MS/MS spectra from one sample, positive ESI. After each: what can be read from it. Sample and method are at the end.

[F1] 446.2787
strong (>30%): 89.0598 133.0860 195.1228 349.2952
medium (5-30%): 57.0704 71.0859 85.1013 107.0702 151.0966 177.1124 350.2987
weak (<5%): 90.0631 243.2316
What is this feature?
Tentatively CCCCCCCCCCCOCCOCCOCCOCCOS(=O)(=O)O or a related isomer (C19H40O8S, [M+NH4]+). Class: Organic sulfuric acids and derivatives. RT 5.1 min.
Ranked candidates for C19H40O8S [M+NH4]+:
  CCCCCCCCCCCOCCOCCOCCOCCOS(=O)(=O)O: 58%
  not listed: 42%
Annotated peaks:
  57.0704: C4H9+
  71.0859: C5H11+
  85.1013: C6H13+
  89.0598: C4H9O2+
  107.0702: C4H11O3+
  133.0860: C6H13O3+
  151.0966: C6H15O4+
  177.1124: C8H17O4+
  195.1228: C8H19O5+
  243.2316: C15H31O2+
  349.2952: C19H41O5+ (H3NO3S lost)

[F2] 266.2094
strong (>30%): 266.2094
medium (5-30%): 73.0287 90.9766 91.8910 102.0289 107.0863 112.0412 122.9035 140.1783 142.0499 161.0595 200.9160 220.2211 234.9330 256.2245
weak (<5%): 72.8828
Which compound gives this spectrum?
The ion is C14H29NNaO2+. This ion alone may not settle the call. RT 4.7 min.

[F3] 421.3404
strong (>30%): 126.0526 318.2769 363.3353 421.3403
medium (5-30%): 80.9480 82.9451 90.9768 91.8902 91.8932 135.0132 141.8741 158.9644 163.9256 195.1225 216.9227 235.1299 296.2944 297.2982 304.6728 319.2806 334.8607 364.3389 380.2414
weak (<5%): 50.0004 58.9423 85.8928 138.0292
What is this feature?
Likely pendecamaine, CCCCCCCCCCCCCCCC(=O)NCCC[N+](C)(C)CC(=O)[O-] or a close isomer (C23H46N2O3, [M+Na]+). RT 5.0 min.
Ranked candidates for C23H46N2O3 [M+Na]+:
  pendecamaine, CCCCCCCCCCCCCCCC(=O)NCCC[N+](C)(C)CC(=O)[O-]: 78%
  not listed: 22%
Annotated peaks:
  50.0004: CHNNa+
  126.0526: C4H9NNaO2+
  235.1299: C12H20NaO3+
  296.2944: C19H38NO+
  318.2769: C19H37NNaO+
  363.3353: C21H44N2NaO+ (C2H2O2 lost)
  421.3403: C23H46N2NaO3+ precursor

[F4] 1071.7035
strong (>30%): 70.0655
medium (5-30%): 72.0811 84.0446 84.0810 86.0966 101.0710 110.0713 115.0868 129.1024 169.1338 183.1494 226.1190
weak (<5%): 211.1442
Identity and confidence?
Small ions: 169.1338 C9H17N2O+, 129.1024 C6H13N2O+, 115.0868 C5H11N2O+, 110.0713 C5H8N3+, 101.0710 C4H9N2O+, 86.0966 C5H12N+, 84.0810 C5H10N+, 84.0446 C4H6NO+, 72.0811 C4H10N+, 70.0655 C4H8N+. Often a marker: 86.0966 (leucine or isoleucine immonium), 84.0446 (glutamate or glutamine fragment), 70.0655 (proline immonium); isomers are possible. No formula scored well. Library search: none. RT 4.5 min.

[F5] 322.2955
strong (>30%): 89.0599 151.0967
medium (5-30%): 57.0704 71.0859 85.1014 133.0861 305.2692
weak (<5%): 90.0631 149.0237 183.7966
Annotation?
Likely 2-[2-(2-undecoxyethoxy)ethoxy]ethanol, CCCCCCCCCCCOCCOCCOCCO or a close isomer (C17H36O4, [M+NH4]+). RT 5.1 min.
Ranked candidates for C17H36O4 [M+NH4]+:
  2-[2-(2-undecoxyethoxy)ethoxy]ethanol, CCCCCCCCCCCOCCOCCOCCO: 72%
  not listed: 28%
Annotated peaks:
  57.0704: C4H9+
  71.0859: C5H11+
  85.1014: C6H13+
  151.0967: C6H15O4+
  305.2692: C17H37O4+ (NH3 lost)

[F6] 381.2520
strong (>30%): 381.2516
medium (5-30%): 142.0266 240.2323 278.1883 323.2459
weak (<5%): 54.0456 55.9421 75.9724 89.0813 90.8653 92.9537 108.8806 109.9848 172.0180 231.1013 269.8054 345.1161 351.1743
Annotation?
Tentatively Lauramidopropyl betaine, CCCCCCCCCCCC(=O)NCCC[N+](C)(C)CC(=O)[O-] or a related isomer (C19H38N2O3, [M+K]+). This ion alone may not settle the call. RT 4.0 min.
Annotated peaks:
  142.0266: C4H9KNO2+
  240.2323: C15H30NO+
  278.1883: C15H29KNO+
  323.2459: C17H36KN2O+ (C2H2O2 lost)
  381.2516: C19H38KN2O3+ precursor

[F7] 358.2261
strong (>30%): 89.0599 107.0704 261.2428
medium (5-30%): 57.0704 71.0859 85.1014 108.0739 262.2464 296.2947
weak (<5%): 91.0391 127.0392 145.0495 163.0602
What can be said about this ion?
Small ions: 107.0704 C4H11O3+, 89.0599 C4H9O2+, 85.1014 C6H13+, 71.0859 C5H11+, 57.0704 C4H9+. Often a marker: 89.0599 (polyethylene glycol unit); isomers are possible. No formula scored well. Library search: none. RT 5.0 min.

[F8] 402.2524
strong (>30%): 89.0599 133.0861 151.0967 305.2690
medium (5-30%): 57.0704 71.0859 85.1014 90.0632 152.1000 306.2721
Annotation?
Tentative composition C17H40NO7S+. RT 5.1 min.
Ranked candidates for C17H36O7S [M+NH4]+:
  2-[2-(2-undecoxyethoxy)ethoxy]ethyl hydrogen sulfate, CCCCCCCCCCCOCCOCCOCCOS(=O)(=O)O: 38%
  not listed: 62%
Annotated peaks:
  57.0704: C4H9+
  71.0859: C5H11+
  85.1014: C6H13+
  89.0599: C4H9O2+
  133.0861: C6H13O3+
  151.0967: C6H15O4+
  305.2690: C17H37O4+ (H3NO3S lost)

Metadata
Organism or sample type: Homo sapiens
Mass spectrometer: Q Exactive
Study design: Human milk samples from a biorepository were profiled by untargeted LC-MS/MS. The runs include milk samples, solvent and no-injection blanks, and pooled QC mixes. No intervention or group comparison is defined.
Sample metadata: material: human milk
MassIVE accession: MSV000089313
